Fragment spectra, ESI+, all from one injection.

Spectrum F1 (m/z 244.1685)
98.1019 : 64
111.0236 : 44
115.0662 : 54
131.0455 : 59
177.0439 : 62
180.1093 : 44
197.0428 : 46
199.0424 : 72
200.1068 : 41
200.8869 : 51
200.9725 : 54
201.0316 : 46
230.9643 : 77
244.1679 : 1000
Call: Composition C16H22NO+; not identified further. This scan alone may not settle the call. Observed at 2.5 min.

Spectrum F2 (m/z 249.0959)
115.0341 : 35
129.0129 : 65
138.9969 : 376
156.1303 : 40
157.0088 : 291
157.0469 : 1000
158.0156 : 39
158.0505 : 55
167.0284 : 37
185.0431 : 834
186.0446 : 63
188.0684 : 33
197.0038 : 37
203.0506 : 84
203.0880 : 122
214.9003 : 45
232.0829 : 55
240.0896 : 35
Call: Neutral losses: CH2O2 to 203.0880. Composition C10H17O7+; not identified further. This scan alone may not settle the call. Much of the strong signal is not assigned to this ion. Observed at 2.6 min.

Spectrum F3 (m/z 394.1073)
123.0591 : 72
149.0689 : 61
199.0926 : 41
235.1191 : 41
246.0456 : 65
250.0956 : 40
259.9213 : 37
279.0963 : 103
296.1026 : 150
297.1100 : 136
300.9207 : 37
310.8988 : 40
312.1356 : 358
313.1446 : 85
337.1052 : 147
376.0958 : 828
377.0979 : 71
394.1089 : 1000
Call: Neutral losses: H2O to 376.0958. Ion formula probably C17H20N3O6S+. This ion alone may not settle the call. Observed at 2.6 min.

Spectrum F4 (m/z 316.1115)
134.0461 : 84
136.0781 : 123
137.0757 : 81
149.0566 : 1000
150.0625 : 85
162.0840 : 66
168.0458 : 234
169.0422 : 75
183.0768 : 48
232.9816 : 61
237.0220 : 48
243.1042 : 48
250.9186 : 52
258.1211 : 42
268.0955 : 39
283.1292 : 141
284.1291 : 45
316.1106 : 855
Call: Ion C16H18N3O2S+, likely [M+H]+ of C16H17N3O2S; structure open. Likely class: Benzimidazoles. This scan alone may not settle the call. Observed at 2.6 min.
Chance of each structure for C16H17N3O2S [M+H]+: Omeprazole 4-desmethylthioether, COc1ccc2nc(SCc3[nH]cc(C)c(=O)c3C)[nH]c2c1 (30%); other (70%)

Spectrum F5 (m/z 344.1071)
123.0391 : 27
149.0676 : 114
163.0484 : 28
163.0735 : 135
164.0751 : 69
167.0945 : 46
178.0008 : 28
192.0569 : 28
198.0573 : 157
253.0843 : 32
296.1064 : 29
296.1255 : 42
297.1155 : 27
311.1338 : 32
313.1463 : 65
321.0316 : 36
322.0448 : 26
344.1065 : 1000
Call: Tentatively 5-hydroxyomeprazole, COc1ccc2nc([S+]([O-])Cc3ncc(CO)c(OC)c3C)[nH]c2c1 (C17H19N3O4S, [M+H-H2O]+). This scan alone may not settle the call. Observed at 2.6 min.
Chance of each structure for C17H19N3O4S [M+H-H2O]+: 5-hydroxyomeprazole, COc1ccc2nc([S+]([O-])Cc3ncc(CO)c(OC)c3C)[nH]c2c1 (54%); COc1ccc2nc([S+]([O-])Cc3c(C)c(OC)c(C)c[n+]3[O-])[nH]c2c1 (3%); other (43%)

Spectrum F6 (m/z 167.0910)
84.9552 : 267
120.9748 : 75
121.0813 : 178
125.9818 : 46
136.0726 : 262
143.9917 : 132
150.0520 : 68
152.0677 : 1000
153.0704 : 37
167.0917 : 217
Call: Tentative formulas, best first: C6H15O5+ (score 0.14, explains 47%). Observed at 2.6 min.

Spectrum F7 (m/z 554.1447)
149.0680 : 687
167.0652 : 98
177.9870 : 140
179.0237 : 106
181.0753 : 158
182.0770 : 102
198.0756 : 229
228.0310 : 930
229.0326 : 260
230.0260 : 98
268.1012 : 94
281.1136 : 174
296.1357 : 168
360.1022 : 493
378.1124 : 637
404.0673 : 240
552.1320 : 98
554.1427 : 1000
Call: Neutral losses: C6H8O6 to 378.1124. Fragment formulas: 228.0310 C9H10NO4S+, 198.0756 C9H12NO4+. Ion formula probably C23H28N3O11S+. Observed at 2.6 min.

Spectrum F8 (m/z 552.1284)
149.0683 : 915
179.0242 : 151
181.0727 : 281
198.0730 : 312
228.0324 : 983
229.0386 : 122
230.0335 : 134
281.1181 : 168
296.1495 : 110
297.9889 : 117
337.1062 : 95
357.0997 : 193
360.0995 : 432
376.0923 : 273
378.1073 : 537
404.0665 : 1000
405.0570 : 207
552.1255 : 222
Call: Neutral losses: C6H8O6 to 376.0923. Ion C23H26N3O11S+, likely [M+H]+ of C23H25N3O11S; structure open. Likely class: Benzimidazoles. Observed at 2.6 min.
Chance of each structure for C23H25N3O11S [M+H]+: COc1ccc2nc(S(=O)Cc3ncc(C(=O)OC4OC(C(=O)O)C(O)C(O)C4O)c(OC)c3C)[nH]c2c1 (in silico) (9%); COc1ccc2nc(S(=O)Cc3ncc(C(=O)O)c(OC)c3C)n(C3OC(C(=O)O)C(O)C(O)C3O)c2c1 (in silico) (5%); other (86%)

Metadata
Organism or sample type: Homo sapiens
Acquired on: maXis
Sample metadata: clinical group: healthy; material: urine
Dataset: DrugMetabolism
